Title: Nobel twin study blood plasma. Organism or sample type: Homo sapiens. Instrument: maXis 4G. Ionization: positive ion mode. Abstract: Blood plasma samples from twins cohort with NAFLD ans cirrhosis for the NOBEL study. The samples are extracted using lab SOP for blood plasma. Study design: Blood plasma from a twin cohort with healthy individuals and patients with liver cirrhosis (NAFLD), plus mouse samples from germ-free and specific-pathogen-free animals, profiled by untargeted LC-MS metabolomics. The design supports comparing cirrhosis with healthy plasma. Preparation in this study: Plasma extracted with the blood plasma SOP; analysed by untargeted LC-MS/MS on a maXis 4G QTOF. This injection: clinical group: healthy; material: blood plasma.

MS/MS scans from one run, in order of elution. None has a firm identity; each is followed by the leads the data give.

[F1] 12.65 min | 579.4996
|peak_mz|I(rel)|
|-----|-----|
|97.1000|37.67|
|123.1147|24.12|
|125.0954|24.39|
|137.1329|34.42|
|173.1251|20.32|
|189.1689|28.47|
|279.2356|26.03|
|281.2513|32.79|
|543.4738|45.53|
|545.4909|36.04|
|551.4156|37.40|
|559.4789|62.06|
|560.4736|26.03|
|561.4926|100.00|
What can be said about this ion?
Ion formula C36H67O5+; adduct and structure open. This scan alone may not settle the call.

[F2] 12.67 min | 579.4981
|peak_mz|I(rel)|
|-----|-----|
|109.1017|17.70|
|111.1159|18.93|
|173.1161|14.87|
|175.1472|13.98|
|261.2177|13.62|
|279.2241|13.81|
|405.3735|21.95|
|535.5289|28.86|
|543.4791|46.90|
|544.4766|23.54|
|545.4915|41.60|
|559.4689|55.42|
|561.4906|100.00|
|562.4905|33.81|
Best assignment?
Ion formula C36H67O5+; adduct and structure open.

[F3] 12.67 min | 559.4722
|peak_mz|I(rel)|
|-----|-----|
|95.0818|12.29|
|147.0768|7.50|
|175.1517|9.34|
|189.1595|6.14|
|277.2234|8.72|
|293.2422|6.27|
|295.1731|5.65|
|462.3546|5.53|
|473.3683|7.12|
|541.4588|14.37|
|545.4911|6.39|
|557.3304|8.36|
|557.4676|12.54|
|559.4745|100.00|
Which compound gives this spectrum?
Best ion formula, uncertain: C36H63O4+. This scan alone may not settle the call.

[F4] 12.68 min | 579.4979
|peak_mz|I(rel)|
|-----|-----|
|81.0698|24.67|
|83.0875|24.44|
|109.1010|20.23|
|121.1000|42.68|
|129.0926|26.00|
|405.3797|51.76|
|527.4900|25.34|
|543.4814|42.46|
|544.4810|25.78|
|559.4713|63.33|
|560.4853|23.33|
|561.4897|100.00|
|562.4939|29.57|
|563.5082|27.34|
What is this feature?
Ion formula C36H67O5+; adduct and structure open.

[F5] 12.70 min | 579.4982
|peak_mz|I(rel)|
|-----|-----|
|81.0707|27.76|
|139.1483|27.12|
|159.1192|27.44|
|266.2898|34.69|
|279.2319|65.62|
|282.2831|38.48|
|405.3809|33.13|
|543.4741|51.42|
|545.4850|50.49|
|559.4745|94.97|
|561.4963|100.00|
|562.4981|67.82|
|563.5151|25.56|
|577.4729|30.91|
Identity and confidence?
Best ion formula, uncertain: C36H67O5+.

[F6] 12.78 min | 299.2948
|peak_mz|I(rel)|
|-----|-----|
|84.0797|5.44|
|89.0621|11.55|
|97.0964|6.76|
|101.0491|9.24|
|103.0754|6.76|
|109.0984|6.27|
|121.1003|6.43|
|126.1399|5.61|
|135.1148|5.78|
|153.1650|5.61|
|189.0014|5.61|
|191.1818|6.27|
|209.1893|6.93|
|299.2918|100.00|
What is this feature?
Small ions: 103.0754 C5H11O2+.

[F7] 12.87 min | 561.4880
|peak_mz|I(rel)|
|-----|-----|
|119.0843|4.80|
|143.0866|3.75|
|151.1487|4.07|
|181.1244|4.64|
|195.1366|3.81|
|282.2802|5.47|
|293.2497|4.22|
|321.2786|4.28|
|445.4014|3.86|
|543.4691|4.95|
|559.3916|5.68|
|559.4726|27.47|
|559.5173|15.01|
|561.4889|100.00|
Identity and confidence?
Best ion formula, uncertain: C36H65O4+.

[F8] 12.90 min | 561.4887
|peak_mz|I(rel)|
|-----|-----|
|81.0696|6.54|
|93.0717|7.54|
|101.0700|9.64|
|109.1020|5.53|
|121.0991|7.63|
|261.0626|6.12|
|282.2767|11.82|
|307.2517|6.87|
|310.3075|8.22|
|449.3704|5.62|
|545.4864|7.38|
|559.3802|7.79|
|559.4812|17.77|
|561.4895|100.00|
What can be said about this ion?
Best ion formula, uncertain: C36H65O4+. This scan alone may not settle the call.

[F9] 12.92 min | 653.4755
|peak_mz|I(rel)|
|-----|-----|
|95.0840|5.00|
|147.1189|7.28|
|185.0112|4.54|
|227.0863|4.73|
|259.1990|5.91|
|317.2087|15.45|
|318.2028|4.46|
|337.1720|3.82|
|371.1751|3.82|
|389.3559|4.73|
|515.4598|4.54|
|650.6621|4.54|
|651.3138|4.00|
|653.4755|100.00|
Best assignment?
Best ion formula, uncertain: C39H66NaO6+. This spectrum alone may not be enough to confirm it.

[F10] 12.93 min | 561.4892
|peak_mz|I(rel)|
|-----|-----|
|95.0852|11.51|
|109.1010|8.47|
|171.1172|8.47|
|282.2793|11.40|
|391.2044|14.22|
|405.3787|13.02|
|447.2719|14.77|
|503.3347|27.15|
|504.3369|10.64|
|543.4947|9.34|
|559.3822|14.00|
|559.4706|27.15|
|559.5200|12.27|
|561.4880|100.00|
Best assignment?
Small ions: 171.1172 C13H15+, 109.1010 C8H13+, 95.0852 C7H11+.

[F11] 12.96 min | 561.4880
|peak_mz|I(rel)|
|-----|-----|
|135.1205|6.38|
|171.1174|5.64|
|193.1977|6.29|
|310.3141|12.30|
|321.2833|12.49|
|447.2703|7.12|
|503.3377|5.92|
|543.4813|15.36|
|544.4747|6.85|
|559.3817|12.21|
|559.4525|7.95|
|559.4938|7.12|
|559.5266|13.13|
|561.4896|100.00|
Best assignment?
Small ions: 171.1174 C13H15+.

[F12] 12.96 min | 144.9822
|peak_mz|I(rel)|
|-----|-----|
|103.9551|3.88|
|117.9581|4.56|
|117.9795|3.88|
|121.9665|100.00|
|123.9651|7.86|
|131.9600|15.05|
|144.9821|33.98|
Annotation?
Likely inorganic or metal-containing ion.

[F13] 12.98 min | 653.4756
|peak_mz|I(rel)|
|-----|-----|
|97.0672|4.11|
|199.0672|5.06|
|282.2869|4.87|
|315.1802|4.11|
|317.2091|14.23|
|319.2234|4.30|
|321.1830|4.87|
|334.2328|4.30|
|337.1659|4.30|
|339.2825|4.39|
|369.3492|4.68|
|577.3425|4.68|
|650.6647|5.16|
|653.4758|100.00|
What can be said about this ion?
Unassigned.

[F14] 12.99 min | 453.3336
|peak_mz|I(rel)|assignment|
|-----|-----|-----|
|84.0902|2.69||
|137.1373|4.48||
|147.0684|2.75||
|154.9625|2.94||
|184.0723|14.03||
|187.0366|89.36|C9H8NaO3+|
|188.0408|11.21||
|205.0461|5.57||
|310.1273|2.82||
|423.7505|2.88||
|434.9209|3.39||
|448.9844|2.88||
|451.1484|3.14||
|453.3319|100.00|precursor|
What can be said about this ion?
Best ion formula, uncertain: C28H46NaO3+. This ion alone may not settle the call.

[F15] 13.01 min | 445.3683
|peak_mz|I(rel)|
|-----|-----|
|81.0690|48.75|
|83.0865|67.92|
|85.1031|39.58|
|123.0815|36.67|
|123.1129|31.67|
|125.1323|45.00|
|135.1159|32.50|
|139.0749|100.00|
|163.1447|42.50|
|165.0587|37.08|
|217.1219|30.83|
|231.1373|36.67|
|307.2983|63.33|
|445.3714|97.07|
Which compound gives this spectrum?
Small ions: 125.1323 C9H17+.

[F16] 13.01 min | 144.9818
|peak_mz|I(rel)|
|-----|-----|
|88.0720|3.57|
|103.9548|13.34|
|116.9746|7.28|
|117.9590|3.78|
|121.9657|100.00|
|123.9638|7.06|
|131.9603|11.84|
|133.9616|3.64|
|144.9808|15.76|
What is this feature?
Likely inorganic or metal-containing ion.

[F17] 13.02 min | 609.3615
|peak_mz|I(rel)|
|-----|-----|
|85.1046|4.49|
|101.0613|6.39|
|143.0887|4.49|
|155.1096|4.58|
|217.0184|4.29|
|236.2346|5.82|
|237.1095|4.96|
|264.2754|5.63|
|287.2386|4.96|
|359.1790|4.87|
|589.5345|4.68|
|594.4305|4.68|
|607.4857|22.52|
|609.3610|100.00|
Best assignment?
Unknown.

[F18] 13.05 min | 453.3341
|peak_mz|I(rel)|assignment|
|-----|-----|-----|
|187.0367|89.26|C9H8NaO3+|
|188.0403|8.33||
|205.0483|3.42||
|453.3347|100.00|precursor|
Annotation?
Best ion formula, uncertain: C28H46NaO3+.
Ranked candidates for C28H46O3 [M+Na]+: Cc1c(O)cc2c(c1C=O)OC(C)(CCCC(C)CCCC(C)CCCC(C)C)CC2, p=0.11 | Cc1cc(O)c(C=O)c2c1OC(C)(CCCC(C)CCCC(C)CCCC(C)C)CC2, p=0.10 | CC(=O)c1c(O)ccc2c1OC(C)(CCCC(C)CCCC(C)CCCC(C)C)CC2, p=0.06 | CC(=O)c1cc2c(cc1O)OC(C)(CCCC(C)CCCC(C)CCCC(C)C)CC2, p=0.04 | none of these, p=0.69

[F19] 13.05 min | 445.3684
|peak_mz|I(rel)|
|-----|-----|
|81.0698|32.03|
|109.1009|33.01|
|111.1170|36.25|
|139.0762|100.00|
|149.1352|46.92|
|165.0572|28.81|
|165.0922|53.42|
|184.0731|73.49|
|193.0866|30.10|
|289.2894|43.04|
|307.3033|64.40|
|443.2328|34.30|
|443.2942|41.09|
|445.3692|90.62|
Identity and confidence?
Small ions: 111.1170 C8H15+, 109.1009 C8H13+, 81.0698 C6H9+.

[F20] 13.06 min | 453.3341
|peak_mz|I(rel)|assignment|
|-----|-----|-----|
|184.0723|2.67||
|187.0365|84.57|C9H8NaO3+|
|188.0399|5.87||
|205.0450|3.64||
|453.3347|100.00|precursor|
What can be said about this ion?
Best ion formula, uncertain: C28H46NaO3+.
Ranked candidates for C28H46O3 [M+Na]+: Cc1c(O)cc2c(c1C=O)OC(C)(CCCC(C)CCCC(C)CCCC(C)C)CC2, p=0.11 | Cc1cc(O)c(C=O)c2c1OC(C)(CCCC(C)CCCC(C)CCCC(C)C)CC2, p=0.10 | CC(=O)c1c(O)ccc2c1OC(C)(CCCC(C)CCCC(C)CCCC(C)C)CC2, p=0.06 | CC(=O)c1cc2c(cc1O)OC(C)(CCCC(C)CCCC(C)CCCC(C)C)CC2, p=0.04 | none of these, p=0.69

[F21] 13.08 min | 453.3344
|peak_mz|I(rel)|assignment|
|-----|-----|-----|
|184.0750|3.36||
|187.0371|98.19|C9H8NaO3+|
|188.0376|8.32||
|205.0471|5.81||
|453.3333|100.00|precursor|
What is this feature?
Best ion formula, uncertain: C28H46NaO3+.
Ranked candidates for C28H46O3 [M+Na]+: Cc1c(O)cc2c(c1C=O)OC(C)(CCCC(C)CCCC(C)CCCC(C)C)CC2, p=0.11 | Cc1cc(O)c(C=O)c2c1OC(C)(CCCC(C)CCCC(C)CCCC(C)C)CC2, p=0.10 | CC(=O)c1c(O)ccc2c1OC(C)(CCCC(C)CCCC(C)CCCC(C)C)CC2, p=0.06 | CC(=O)c1cc2c(cc1O)OC(C)(CCCC(C)CCCC(C)CCCC(C)C)CC2, p=0.04 | none of these, p=0.69

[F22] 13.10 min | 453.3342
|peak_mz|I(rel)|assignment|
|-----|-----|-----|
|168.9871|2.64||
|187.0365|55.57|C9H8NaO3+|
|188.0386|12.98||
|205.0492|5.55||
|453.3350|100.00|precursor|
What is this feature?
Best ion formula, uncertain: C28H46NaO3+. This ion alone may not settle the call.

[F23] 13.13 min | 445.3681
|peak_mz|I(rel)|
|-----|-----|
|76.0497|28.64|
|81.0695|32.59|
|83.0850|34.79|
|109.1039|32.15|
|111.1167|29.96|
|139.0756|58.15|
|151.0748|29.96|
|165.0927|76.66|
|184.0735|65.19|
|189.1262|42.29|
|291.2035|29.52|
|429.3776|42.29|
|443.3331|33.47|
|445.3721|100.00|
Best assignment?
Small ions: 139.0756 C8H11O2+, 111.1167 C8H15+, 83.0850 C6H11+, 81.0695 C6H9+.

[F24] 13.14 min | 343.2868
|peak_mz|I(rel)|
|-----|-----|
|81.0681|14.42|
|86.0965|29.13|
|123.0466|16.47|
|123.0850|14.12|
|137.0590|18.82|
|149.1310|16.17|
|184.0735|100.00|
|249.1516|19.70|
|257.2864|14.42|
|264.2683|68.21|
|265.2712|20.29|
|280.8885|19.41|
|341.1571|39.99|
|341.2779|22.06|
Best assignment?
Losses from the precursor: C3H2O3 to 257.2864. Small ions: 86.0965 C5H12N+.

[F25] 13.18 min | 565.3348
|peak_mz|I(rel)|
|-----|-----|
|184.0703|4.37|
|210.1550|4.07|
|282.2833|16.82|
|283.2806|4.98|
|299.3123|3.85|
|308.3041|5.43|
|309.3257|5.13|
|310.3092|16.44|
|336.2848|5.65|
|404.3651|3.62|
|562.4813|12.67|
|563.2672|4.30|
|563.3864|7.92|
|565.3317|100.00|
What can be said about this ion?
Not annotated.

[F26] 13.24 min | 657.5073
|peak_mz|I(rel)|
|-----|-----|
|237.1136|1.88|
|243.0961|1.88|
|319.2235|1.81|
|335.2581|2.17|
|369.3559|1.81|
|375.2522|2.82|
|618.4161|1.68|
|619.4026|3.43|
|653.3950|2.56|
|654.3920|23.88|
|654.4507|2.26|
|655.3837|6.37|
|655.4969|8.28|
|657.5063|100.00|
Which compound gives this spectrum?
Best ion formula, uncertain: C39H70NaO6+. This spectrum alone may not be enough to confirm it.

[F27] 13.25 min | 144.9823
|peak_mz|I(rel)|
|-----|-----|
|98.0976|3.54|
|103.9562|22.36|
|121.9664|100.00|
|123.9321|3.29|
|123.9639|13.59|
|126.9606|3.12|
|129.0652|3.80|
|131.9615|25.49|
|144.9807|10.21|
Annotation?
Likely inorganic or metal-containing ion.

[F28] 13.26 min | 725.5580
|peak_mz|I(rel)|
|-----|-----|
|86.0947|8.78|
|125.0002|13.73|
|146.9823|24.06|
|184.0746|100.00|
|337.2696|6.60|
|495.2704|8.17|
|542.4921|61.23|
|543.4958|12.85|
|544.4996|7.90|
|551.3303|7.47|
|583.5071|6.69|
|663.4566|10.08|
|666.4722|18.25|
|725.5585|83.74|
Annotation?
Best ion formula, uncertain: C41H78N2O6P+.

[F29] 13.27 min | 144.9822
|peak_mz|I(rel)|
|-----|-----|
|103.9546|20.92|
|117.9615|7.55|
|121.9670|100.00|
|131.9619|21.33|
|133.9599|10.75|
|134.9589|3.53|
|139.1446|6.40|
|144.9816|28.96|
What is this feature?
Likely inorganic or metal-containing ion.
